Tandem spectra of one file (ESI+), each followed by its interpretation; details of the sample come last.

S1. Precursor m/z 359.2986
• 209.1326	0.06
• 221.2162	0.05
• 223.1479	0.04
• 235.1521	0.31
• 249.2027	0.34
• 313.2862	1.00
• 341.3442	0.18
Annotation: The ion is C24H39O2+. This scan alone may not settle the call. Retention time: 2256 s.

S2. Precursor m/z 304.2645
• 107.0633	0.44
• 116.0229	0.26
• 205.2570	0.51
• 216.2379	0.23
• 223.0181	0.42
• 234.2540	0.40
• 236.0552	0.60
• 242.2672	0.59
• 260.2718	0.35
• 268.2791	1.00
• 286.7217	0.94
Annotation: Tentative composition C18H35NNaO+. This ion alone may not settle the call. Retention time: 2261 s.

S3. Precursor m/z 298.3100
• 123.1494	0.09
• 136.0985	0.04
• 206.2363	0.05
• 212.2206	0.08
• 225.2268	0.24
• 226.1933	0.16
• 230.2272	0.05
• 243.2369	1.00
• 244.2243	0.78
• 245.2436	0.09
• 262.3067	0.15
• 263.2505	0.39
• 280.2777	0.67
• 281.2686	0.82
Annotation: Tentative composition C19H40NO+. Retention time: 2283 s.

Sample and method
Source: Mus musculus
Instrument: LTQ Orbitrap Velos
Preparation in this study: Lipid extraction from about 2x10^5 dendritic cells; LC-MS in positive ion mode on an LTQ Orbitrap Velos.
Material: dendritic cells
Treatment: untreated
Method: lipidomics, positive mode, LTQ Orbitrap Velos
Time: 0 h
Dataset: Mouse dendritic cell lipidome response to wild-type West Nile virus (WNV-NY)
Keywords: omics, proteomics, West Nile virus
